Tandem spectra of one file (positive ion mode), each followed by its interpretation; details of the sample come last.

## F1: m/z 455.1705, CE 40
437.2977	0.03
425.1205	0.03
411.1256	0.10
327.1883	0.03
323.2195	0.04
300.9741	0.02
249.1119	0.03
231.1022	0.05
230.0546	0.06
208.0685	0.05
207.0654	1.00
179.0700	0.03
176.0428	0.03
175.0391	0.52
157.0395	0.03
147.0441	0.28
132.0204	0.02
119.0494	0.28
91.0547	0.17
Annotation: Ion formula probably C20H30NaO10+. The selected precursor is its M+2 isotope peak. Estimated probability 0.55. The spectrum may be mixed. Elutes at 337 s.

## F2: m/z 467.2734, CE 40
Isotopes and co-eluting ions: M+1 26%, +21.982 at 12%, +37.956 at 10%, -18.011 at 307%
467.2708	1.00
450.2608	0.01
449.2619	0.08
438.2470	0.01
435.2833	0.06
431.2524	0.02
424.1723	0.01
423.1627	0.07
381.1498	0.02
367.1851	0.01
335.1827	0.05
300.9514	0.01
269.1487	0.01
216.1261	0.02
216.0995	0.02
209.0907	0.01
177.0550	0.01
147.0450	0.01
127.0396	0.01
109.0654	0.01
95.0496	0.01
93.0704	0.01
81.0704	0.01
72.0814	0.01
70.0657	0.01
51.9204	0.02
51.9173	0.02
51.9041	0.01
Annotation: Losses from the precursor: 2 H2O to 431.2524. Small ions: 95.0496 C6H7O+, 81.0704 C6H9+, 70.0657 C4H8N+. Elutes at 337 s.

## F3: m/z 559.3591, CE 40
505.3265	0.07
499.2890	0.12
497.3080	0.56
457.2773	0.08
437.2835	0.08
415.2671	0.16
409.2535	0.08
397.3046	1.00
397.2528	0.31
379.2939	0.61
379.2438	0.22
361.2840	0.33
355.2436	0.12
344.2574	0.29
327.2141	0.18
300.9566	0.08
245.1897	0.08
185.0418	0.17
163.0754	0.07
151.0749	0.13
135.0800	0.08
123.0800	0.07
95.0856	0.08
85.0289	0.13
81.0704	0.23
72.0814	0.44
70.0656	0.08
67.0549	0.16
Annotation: Small ions: 81.0704 C6H9+, 72.0814 C4H10N+, 67.0549 C5H7+. The spectrum may be mixed. Elutes at 340 s.

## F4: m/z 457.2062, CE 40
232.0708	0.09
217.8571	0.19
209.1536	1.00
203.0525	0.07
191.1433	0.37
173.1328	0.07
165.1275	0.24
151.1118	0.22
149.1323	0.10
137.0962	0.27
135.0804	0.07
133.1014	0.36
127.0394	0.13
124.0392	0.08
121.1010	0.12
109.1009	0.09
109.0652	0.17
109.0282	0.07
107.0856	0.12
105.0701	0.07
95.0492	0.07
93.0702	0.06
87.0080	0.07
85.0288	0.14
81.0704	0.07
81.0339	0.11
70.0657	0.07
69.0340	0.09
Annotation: Losses from the precursor: C12H20O10 to 133.1014. Ion C22H33O10+, likely [M+H]+ of C22H32O10; structure open. Estimated probability 0.90. The spectrum may be mixed. Elutes at 342 s.
Candidates for C22H32O10 [M+H]+, with the chance of each: CC1=CC(=O)CC(C)(C)C1C=CC(C)OC1OC(COC(=O)CC(=O)O)C(O)C(O)C1O (in silico) (0.19); something else (0.81)

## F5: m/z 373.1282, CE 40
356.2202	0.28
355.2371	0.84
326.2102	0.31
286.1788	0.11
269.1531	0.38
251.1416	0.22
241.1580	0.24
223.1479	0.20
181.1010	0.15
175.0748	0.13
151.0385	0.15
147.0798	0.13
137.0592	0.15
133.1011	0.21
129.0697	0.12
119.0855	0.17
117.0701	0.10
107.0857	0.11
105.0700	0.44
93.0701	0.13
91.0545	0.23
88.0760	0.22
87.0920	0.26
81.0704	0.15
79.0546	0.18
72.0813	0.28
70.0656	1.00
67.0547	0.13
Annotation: Small ions: 105.0700 C8H9+, 72.0813 C4H10N+, 70.0656 C4H8N+. Commonly read as 70.0656 (proline immonium), though other structures fit. The spectrum may be mixed. Elutes at 339 s.

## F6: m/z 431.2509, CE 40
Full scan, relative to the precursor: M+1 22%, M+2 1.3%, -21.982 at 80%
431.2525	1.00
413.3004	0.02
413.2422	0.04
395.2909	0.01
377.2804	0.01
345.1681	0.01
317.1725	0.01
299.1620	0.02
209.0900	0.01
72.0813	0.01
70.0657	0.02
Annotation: Losses from the precursor: H2O to 413.2422. Small ions: 72.0813 C4H10N+, 70.0657 C4H8N+. Commonly read as 70.0657 (proline immonium), though other structures fit. Elutes at 338 s.

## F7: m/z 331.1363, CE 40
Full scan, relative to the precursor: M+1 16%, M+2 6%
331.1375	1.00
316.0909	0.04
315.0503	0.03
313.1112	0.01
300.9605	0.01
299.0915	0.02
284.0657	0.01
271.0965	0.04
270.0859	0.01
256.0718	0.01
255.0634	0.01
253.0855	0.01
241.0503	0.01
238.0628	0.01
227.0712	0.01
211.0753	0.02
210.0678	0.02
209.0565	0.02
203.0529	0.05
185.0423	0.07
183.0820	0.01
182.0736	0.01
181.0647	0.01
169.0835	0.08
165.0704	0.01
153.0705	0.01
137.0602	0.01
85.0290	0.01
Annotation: Losses from the precursor: C6H10O5 to 169.0835. Ion C13H24NaO8+, likely [M+Na]+ of C13H24O8; structure open. Elutes at 338 s.

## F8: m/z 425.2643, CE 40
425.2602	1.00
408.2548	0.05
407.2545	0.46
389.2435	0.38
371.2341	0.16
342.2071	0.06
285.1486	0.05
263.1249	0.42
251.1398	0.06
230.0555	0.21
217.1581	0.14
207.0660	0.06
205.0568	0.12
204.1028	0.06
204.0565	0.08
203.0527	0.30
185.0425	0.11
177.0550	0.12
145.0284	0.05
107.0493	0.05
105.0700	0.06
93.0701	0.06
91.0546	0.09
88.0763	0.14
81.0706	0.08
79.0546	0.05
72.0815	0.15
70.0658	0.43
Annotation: Losses from the precursor: H2O to 407.2545, 2 H2O to 389.2435, 3 H2O to 371.2341. Ion C22H37N2O6+, likely [M+H]+ of C22H36N2O6; structure open. Estimated probability 0.77. The spectrum may be mixed. Elutes at 338 s.

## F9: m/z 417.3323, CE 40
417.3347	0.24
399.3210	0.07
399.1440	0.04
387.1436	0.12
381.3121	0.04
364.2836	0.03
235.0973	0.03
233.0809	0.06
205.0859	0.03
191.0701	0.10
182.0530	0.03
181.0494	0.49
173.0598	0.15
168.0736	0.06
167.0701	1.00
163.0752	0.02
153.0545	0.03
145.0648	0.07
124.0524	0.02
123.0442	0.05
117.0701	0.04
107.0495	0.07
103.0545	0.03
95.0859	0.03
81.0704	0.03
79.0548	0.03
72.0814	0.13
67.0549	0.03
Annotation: Small ions: 107.0495 C7H7O+, 72.0814 C4H10N+. The spectrum may be mixed. Elutes at 340 s.

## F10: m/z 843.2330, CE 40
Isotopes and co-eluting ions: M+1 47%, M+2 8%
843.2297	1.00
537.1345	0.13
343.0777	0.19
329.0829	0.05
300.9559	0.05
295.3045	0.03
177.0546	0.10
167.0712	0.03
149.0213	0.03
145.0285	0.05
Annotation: Ion C38H44NaO20+, likely [M+Na]+ of C38H44O20; structure open. Likely class: Carboxylic acids and derivatives. Estimated probability 0.83. Elutes at 341 s.
Candidates for C38H44O20 [M+Na]+, with the chance of each: Smiglaside C (Not validated), COc1cc(C=CC(=O)OCC2OC(CO)(OC3OC(COC(C)=O)C(OC(C)=O)C(O)C3OC(C)=O)C(OC(=O)C=Cc3ccc(O)c(OC)c3)C2O)ccc1O (0.30); COc1cc(C=CC(=O)OCC2OC(COC(C)=O)(OC3OC(COC(C)=O)C(O)C(O)C3OC(C)=O)C(OC(=O)C=Cc3ccc(O)c(OC)c3)C2O)ccc1O (0.08); COc1cc(C=CC(=O)OCC2OC(CO)(OC3OC(COC(C)=O)C(O)C(OC(C)=O)C3OC(C)=O)C(OC(=O)C=Cc3ccc(O)c(OC)c3)C2O)ccc1O (in silico) (0.03); something else (0.59)

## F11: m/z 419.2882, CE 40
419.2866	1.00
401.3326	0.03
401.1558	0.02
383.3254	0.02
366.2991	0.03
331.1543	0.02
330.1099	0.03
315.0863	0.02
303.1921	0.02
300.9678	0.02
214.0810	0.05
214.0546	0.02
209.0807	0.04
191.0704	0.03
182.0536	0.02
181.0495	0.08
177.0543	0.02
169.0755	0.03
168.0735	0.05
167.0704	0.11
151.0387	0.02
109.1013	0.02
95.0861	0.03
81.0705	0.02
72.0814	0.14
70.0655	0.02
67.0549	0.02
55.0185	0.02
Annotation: Ion formula probably C22H40N2NaO4+. A better scan would help confirm this. Estimated probability 0.84. The spectrum may be mixed. Elutes at 342 s.

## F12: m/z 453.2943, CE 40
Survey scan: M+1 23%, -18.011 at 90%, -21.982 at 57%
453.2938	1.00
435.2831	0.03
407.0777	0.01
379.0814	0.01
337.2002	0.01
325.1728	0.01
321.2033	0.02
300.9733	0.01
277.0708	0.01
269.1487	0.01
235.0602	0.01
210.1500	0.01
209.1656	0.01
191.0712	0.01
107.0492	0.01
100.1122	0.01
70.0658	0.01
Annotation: Small ions: 100.1122 C6H14N+, 70.0658 C4H8N+. Commonly read as 70.0658 (proline immonium), though other structures fit. Elutes at 337 s.

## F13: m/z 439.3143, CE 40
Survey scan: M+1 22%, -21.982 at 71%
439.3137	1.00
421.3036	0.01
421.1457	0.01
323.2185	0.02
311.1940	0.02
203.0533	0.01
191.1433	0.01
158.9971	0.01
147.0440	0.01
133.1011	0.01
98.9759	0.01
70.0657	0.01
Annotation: Losses from the precursor: H2O to 421.3036. Small ions: 133.1011 C10H13+, 70.0657 C4H8N+. Commonly read as 70.0657 (proline immonium), though other structures fit. Elutes at 341 s.

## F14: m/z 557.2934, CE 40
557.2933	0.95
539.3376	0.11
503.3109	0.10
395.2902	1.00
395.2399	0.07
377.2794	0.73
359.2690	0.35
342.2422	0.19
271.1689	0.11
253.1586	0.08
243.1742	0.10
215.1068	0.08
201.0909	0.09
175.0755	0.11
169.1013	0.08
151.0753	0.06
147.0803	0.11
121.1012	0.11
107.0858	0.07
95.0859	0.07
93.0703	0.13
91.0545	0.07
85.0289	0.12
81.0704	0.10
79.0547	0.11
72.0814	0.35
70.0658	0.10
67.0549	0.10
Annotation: Small ions: 93.0703 C7H9+, 85.0289 C4H5O2+, 72.0814 C4H10N+. The spectrum may be mixed. Elutes at 337 s.

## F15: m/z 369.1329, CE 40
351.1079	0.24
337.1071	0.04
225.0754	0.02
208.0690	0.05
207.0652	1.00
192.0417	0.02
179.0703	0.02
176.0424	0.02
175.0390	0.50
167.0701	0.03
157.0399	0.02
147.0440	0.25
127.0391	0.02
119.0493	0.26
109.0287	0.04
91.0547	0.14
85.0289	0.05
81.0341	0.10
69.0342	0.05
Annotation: Ion formula probably C21H21O6+. This ion alone may not settle the call. Estimated probability 0.84. The spectrum may be mixed. Elutes at 340 s.

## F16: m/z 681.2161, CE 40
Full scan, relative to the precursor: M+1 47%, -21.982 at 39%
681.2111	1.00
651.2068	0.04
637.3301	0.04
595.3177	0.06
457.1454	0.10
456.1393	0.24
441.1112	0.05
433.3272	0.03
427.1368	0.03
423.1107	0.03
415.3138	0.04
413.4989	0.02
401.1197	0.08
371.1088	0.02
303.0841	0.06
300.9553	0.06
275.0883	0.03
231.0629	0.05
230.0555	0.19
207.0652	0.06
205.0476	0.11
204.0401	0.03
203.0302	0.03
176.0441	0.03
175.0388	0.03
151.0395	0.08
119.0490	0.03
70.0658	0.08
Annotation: Losses from the precursor: CH2O to 651.2068. Small ions: 70.0658 C4H8N+. Commonly read as 70.0658 (proline immonium), though other structures fit. Elutes at 336 s.

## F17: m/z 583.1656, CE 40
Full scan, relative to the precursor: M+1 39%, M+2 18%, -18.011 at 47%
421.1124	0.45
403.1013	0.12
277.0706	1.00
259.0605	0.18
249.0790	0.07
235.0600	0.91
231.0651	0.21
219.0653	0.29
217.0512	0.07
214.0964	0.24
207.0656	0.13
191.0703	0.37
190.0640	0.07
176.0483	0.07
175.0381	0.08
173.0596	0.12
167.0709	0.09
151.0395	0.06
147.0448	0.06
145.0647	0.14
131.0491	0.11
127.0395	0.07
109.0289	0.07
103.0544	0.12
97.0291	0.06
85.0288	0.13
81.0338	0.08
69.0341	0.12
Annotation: Losses from the precursor: C6H10O5 to 421.1124, C12H20O10 to 259.0605. Ion formula probably C26H31O15+. Estimated probability 0.63. Elutes at 337 s.

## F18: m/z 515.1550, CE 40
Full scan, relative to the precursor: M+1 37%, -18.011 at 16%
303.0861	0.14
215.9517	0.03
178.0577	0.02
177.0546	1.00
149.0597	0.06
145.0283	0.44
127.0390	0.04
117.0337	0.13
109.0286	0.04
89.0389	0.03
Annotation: Ion C26H27O11+, likely [M+H]+ of C26H26O11; structure open. Estimated probability 0.70. Elutes at 340 s.
Candidates for C26H28O12 [M+H-H2O]+, with the chance of each: COc1cc(C=CC(=O)OC2C(O)C(O)C(O)C(OC(=O)C=Cc3ccc(O)c(OC)c3)C2O)ccc1O (0.09); COc1cc(C=CC(=O)OC2C(O)C(O)C(OC(=O)C=Cc3ccc(O)c(OC)c3)C(O)C2O)ccc1O (0.06); something else (0.85)

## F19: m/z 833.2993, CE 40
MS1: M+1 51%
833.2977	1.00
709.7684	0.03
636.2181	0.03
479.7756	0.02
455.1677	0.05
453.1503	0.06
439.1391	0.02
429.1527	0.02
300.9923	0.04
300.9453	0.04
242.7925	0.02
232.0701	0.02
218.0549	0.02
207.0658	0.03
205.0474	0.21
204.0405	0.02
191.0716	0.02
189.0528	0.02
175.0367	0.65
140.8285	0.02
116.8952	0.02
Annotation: Ion C42H50NaO16+, likely [M+Na]+ of C42H50O16; structure open. Estimated probability 0.80. Elutes at 338 s.
Candidates for C42H50O16 [M+Na]+, with the chance of each: COc1cc(C(O)C(CO)Oc2c(OC)cc(C3OCC4C(c5cc(OC)c(OC(CO)C(O)c6ccc(O)c(OC)c6)c(OC)c5)OCC34)cc2OC)ccc1O (0.22); COc1cc(C(O)C(CO)Oc2ccc(C(O)C(CO)Oc3c(OC)cc(C4OCC5C(c6cc(OC)c(O)c(OC)c6)OCC45)cc3OC)cc2OC)ccc1O (0.06); COc1cc(C(O)C(CO)Oc2c(OC)cc(C(O)C(CO)Oc3c(OC)cc(C4Oc5c(OC)cc(C=CCO)cc5C4CO)cc3OC)cc2OC)ccc1O (0.05); COc1cc(C(O)C(CO)Oc2c(OC)cc(C3OCC4C(c5cc(OC)c(OC(CO)C(O)c6cccc(O)c6OC)c(OC)c5)OCC34)cc2OC)ccc1O (0.04); something else (0.63)

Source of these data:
Source: Triticum aestivum
Mass spectrometer: Thermo Q Exactive HF-X Orbitrap
Method: positive polarity, C18
Strain: Zhoumai 22
Extract: 80% methanol
Material: grain
Sample metadata: sample source: wheat grains; chromatography: Reversed phase; Thermo Hypersil GOLD C18 (100 x 2.1mm, 1.9um)
Project: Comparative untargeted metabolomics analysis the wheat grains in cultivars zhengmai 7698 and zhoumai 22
